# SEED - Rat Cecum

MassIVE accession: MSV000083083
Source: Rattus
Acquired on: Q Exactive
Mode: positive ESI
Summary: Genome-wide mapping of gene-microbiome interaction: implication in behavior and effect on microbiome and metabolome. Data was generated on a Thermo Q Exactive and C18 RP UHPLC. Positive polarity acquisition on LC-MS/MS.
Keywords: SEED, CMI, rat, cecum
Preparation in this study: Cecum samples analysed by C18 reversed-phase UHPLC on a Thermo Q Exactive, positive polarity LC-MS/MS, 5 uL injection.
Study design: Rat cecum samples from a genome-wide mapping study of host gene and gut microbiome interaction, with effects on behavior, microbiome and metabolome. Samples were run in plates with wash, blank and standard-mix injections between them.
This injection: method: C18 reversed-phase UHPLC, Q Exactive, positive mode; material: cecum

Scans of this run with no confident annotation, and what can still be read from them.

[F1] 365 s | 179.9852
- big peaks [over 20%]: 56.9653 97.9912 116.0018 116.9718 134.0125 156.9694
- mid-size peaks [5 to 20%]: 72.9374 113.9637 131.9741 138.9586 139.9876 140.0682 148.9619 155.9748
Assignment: Likely inorganic or metal-containing ion.

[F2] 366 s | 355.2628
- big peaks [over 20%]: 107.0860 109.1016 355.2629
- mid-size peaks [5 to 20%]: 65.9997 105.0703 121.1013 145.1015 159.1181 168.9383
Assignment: Ion formula probably C24H35O2+.
Fragment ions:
  355.2629 = C24H35O2+ precursor
  145.1015 = C11H13+
  121.1013 = C9H13+
  109.1016 = C8H13+
  107.0860 = C8H11+
  105.0703 = C8H9+

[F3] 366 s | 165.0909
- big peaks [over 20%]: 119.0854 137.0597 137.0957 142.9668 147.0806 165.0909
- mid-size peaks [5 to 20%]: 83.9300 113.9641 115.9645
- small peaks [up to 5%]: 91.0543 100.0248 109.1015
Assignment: C10H13O2+; most likely C10H12O2 as [M+H]+. No structure assigned.
Fragment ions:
  165.0909 = C10H13O2+ precursor
  147.0806 = C10H11O+ loss of H2O
  137.0957 = C9H13O+ loss of CO
  137.0597 = C8H9O2+ loss of C2H4
  119.0854 = C9H11+ loss of CH2O2
  109.1015 = C8H13+ loss of C2O2
  91.0543 = C7H7+ loss of C3H6O2
Chance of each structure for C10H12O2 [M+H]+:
  26% Thymoquinone, CC1=CC(=O)C(C(C)C)=CC1=O
  9% 3-methyl-6-propan-2-ylcyclohexa-3,5-diene-1,2-dione, CC1=CC=C(C(C)C)C(=O)C1=O
  7% 2-methyl-6-propan-2-ylcyclohexa-2,5-diene-1,4-dione, CC1=CC(=O)C=C(C(C)C)C1=O
  5% 2-ethylidene-4-propan-2-ylcyclopent-4-ene-1,3-dione, CC=C1C(=O)C=C(C(C)C)C1=O
  4% 2,6-dimethyl-2,3-dihydro-1-benzofuran-4-ol, Cc1cc(O)c2c(c1)OC(C)C2
  49% not listed

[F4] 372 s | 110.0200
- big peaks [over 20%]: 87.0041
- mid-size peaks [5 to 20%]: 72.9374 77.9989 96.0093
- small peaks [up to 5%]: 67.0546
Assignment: Probably not a sample metabolite as such: magnesium adduct ion, MgC2H4N3O+. A better scan would help confirm this.

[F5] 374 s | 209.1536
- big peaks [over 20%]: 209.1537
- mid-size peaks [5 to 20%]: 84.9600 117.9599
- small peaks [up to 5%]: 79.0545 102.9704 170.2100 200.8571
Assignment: C13H21O2+; most likely C13H20O2 as [M+H]+. No structure assigned.

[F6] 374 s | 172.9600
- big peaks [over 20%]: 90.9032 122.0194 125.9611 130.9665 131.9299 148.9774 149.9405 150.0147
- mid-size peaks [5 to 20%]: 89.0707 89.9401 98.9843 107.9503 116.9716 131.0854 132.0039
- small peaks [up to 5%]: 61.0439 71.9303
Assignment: Likely inorganic or metal-containing ion.

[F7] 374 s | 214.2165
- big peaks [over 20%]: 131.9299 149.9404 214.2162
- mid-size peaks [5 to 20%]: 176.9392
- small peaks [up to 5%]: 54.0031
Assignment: Likely inorganic or metal-containing ion. A better scan would help confirm this.

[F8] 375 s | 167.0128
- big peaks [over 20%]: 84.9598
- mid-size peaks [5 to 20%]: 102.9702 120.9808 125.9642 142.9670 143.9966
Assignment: Likely inorganic or metal-containing ion.
